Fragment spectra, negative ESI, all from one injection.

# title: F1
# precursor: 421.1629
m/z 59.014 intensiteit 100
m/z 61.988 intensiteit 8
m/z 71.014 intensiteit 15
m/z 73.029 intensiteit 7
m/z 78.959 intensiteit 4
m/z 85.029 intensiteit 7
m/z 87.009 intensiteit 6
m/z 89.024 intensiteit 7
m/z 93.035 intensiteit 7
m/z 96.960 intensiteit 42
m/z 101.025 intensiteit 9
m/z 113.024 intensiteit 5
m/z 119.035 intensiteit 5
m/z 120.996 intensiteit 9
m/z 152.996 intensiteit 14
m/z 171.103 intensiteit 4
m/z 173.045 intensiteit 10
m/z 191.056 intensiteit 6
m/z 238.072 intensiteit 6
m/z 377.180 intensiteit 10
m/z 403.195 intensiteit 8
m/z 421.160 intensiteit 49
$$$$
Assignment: Fragments with one fitting formula: 101.025 C4H5O3-, 93.035 C6H5O-, 89.024 C3H5O3-, 87.009 C3H3O3-, 85.029 C4H5O2-, 73.029 C3H5O2-, 71.014 C3H3O2-, 59.014 C2H3O2-. Collision energy 27.5.

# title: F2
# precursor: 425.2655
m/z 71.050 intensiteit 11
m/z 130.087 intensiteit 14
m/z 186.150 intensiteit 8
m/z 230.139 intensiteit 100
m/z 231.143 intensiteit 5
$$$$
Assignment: Likely formula C22H38N2O6 ([M-H]-, ion C22H37N2O6-). Collision energy 27.5.

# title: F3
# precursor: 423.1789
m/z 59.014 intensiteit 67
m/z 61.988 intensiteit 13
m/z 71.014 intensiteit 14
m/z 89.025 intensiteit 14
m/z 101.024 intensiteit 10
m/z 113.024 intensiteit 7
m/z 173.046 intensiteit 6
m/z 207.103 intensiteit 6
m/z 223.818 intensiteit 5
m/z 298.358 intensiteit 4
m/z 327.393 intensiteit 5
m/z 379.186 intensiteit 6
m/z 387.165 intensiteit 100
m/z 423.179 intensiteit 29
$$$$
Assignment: Fragments with one fitting formula: 173.046 C7H9O5-, 113.024 C5H5O3-, 101.024 C4H5O3-, 89.025 C3H5O3-, 71.014 C3H3O2-, 59.014 C2H3O2-. Collision energy 27.5.

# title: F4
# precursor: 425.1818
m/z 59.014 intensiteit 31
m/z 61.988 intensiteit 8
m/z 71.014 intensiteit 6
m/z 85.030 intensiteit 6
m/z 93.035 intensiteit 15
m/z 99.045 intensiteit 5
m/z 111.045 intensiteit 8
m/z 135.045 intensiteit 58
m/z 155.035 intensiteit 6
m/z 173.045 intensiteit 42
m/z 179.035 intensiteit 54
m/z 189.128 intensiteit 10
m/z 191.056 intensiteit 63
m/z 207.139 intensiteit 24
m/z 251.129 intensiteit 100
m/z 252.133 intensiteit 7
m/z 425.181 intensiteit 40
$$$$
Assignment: Fragments with one fitting formula: 111.045 C6H7O2-, 93.035 C6H5O-, 85.030 C4H5O2-, 71.014 C3H3O2-, 59.014 C2H3O2-. Collision energy 27.5.

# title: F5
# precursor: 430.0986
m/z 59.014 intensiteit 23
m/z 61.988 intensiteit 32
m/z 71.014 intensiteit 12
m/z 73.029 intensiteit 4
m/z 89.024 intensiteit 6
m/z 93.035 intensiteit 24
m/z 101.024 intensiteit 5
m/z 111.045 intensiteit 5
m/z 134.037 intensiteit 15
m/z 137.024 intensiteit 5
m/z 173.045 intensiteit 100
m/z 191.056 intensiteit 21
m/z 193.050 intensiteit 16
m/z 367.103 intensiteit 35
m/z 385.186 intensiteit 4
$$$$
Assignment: Fragments with one fitting formula: 111.045 C6H7O2-, 101.024 C4H5O3-, 93.035 C6H5O-, 89.024 C3H5O3-, 71.014 C3H3O2-, 59.014 C2H3O2-. Collision energy 27.5.

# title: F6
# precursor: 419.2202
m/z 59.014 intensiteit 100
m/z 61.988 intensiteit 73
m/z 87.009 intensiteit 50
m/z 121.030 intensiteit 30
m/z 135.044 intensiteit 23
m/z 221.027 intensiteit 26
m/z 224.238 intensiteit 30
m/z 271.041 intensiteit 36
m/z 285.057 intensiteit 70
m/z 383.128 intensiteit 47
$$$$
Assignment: Fragments with one fitting formula: 87.009 C3H3O3-, 59.014 C2H3O2-. Collision energy 27.5.

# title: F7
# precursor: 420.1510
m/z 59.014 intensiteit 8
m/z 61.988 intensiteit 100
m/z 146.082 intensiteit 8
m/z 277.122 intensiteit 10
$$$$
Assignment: Fragments with one fitting formula: 146.082 C6H12NO3-, 59.014 C2H3O2-. Collision energy 27.5.

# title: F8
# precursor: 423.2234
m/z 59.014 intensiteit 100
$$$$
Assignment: Fragments with one fitting formula: 59.014 C2H3O2-. Formula candidates: C19H35O10- (score 0.90, explains 84%). Collision energy 27.5.

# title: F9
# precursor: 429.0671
m/z 59.014 intensiteit 6 C2H3O2-
m/z 60.993 intensiteit 15 CHO3-
m/z 61.988 intensiteit 8
m/z 88.988 intensiteit 100 C2HO4-
m/z 96.960 intensiteit 7
m/z 177.019 intensiteit 11 C9H5O4-
m/z 266.915 intensiteit 4
$$$$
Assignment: Ion formula probably C17H17O13-. Confidence 0.88. Collision energy 27.5.

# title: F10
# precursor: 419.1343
m/z 59.014 intensiteit 9 C2H3O2-
m/z 61.988 intensiteit 7
m/z 71.014 intensiteit 5 C3H3O2-
m/z 93.035 intensiteit 4 C6H5O-
m/z 106.042 intensiteit 11 C7H6O-•
m/z 107.050 intensiteit 24 C7H7O-
m/z 121.030 intensiteit 4 C7H5O2-
m/z 211.076 intensiteit 10 C14H11O2-
m/z 213.092 intensiteit 69 C14H13O2-
m/z 214.095 intensiteit 4
m/z 257.082 intensiteit 7 C15H13O4- (loss of C6H10O5)
m/z 419.134 intensiteit 100 precursor
$$$$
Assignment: [M-H]- of C21H24O9; a weak lead is O=C(O)c1c(O)cccc1CCc1ccc(OC2OC(CO)C(O)C(O)C2O)cc1 or something close to it. Confidence 0.64. Collision energy 27.5.
Possible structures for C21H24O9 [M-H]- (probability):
- 0.64 O=C(O)c1c(O)cccc1CCc1ccc(OC2OC(CO)C(O)C(O)C2O)cc1
- 0.36 not listed

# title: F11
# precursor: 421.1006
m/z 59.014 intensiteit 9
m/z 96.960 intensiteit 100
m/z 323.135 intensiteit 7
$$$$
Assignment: Fragments with one fitting formula: 59.014 C2H3O2-. Formula candidates: C18H21N4O4S2- (score 0.28, explains 96%). Collision energy 27.5.

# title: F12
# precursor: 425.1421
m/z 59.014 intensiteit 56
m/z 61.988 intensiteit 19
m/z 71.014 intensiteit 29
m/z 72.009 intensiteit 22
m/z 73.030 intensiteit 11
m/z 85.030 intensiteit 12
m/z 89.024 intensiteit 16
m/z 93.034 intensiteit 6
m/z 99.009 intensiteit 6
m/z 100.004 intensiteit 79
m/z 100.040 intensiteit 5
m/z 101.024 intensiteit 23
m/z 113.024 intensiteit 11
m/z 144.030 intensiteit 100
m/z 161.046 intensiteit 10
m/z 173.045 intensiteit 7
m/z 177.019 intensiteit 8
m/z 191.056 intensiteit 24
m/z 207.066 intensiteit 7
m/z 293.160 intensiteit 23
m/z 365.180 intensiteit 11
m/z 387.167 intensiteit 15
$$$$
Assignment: Fragments with one fitting formula: 161.046 C6H9O5-, 113.024 C5H5O3-, 101.024 C4H5O3-, 100.040 C4H6NO2-, 100.004 C3H2NO3-, 99.009 C4H3O3-, 93.034 C6H5O-, 89.024 C3H5O3-, 85.030 C4H5O2-, 73.030 C3H5O2-, 72.009 C2H2NO2-, 71.014 C3H3O2-, 59.014 C2H3O2-. Collision energy 27.5.

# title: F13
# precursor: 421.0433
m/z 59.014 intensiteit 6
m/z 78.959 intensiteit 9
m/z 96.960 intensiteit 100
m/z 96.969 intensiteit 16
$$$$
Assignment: Fragments with one fitting formula: 59.014 C2H3O2-. Formula candidates: C15H17O12S- (score 0.11, explains 67%). Collision energy 27.5.

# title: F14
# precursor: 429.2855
m/z 59.014 intensiteit 100 C2H3O2-
m/z 295.228 intensiteit 8 C18H31O3- (loss of C5H10O4)
$$$$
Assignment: Ion formula probably C23H41O7-. Confidence 0.53. Collision energy 27.5.

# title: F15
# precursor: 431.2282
m/z 59.014 intensiteit 100 C2H3O2-
m/z 71.014 intensiteit 7 C3H3O2-
m/z 85.029 intensiteit 4 C4H5O2-
m/z 89.024 intensiteit 4 C3H5O3-
m/z 93.035 intensiteit 5 C6H5O-
m/z 191.056 intensiteit 16 C7H11O6-
m/z 257.082 intensiteit 4
$$$$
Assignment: Ion formula probably C21H35O9-. Confidence 0.81. Collision energy 27.5.

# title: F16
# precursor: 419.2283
m/z 59.014 intensiteit 100 C2H3O2-
$$$$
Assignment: Ion formula probably C20H35O9-. Confidence 0.81. Collision energy 27.5.

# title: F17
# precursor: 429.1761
m/z 59.014 intensiteit 53 C2H3O2-
m/z 71.014 intensiteit 40 C3H3O2-
m/z 73.029 intensiteit 16 C3H5O2-
m/z 83.014 intensiteit 9 C4H3O2-
m/z 85.029 intensiteit 21 C4H5O2-
m/z 89.024 intensiteit 6 C3H5O3-
m/z 99.009 intensiteit 7 C4H3O3-
m/z 101.024 intensiteit 47 C4H5O3-
m/z 113.024 intensiteit 16 C5H5O3-
m/z 133.102 intensiteit 8 C10H13-
m/z 135.118 intensiteit 27 C10H15-
m/z 161.045 intensiteit 23 C6H9O5-
m/z 161.097 intensiteit 31 C11H13O-
m/z 173.046 intensiteit 10 C7H9O5-
m/z 179.108 intensiteit 100 C11H15O2-
m/z 223.082 intensiteit 82 C8H15O7-
m/z 223.132 intensiteit 6
m/z 227.034 intensiteit 8
m/z 255.030 intensiteit 9
m/z 284.032 intensiteit 9
m/z 285.040 intensiteit 6
m/z 429.170 intensiteit 21
$$$$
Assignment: Ion formula probably C20H29O10-. Confidence 0.78. Collision energy 27.5.

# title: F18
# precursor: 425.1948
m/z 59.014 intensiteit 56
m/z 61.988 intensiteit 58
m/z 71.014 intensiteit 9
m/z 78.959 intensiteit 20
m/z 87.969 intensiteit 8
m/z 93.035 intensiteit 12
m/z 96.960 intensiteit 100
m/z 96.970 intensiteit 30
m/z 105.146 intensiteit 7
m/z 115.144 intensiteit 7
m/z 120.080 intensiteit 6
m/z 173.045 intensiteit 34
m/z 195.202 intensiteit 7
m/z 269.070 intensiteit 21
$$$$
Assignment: Fragments with one fitting formula: 93.035 C6H5O-, 71.014 C3H3O2-, 59.014 C2H3O2-. Collision energy 27.5.

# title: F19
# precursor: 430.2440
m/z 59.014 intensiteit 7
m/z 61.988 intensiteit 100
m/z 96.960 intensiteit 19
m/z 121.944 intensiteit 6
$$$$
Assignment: Fragments with one fitting formula: 59.014 C2H3O2-. Formula candidates: C21H36NO8- (score 0.45, explains 51%). Collision energy 27.5.

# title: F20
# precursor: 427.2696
m/z 59.014 intensiteit 100 C2H3O2-
$$$$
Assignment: Ion formula probably C23H39O7-. Confidence 0.67. Collision energy 27.5.

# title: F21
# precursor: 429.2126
m/z 59.014 intensiteit 100 C2H3O2-
$$$$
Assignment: Likely formula C21H34O9 ([M-H]-, ion C21H33O9-). Confidence 0.74. Collision energy 27.5.

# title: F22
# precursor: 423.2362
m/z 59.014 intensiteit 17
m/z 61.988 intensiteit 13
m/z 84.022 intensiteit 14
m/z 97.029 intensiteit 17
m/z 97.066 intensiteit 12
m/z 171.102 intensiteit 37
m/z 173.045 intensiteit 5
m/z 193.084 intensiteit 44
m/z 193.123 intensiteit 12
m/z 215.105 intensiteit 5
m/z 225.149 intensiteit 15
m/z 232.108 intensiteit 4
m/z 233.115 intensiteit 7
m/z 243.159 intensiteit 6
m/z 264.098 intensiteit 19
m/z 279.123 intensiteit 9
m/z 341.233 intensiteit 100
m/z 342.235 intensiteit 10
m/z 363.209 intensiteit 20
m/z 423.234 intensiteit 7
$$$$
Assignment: Fragments with one fitting formula: 97.066 C6H9O-, 97.029 C5H5O2-, 59.014 C2H3O2-. Collision energy 27.5.

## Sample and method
Source given for the study: Calystegia hederacea
Mass spectrometer: Q Exactive
Dataset: Reference metabolome of Calystegia hederacea, several tissues, redundant spectra removed
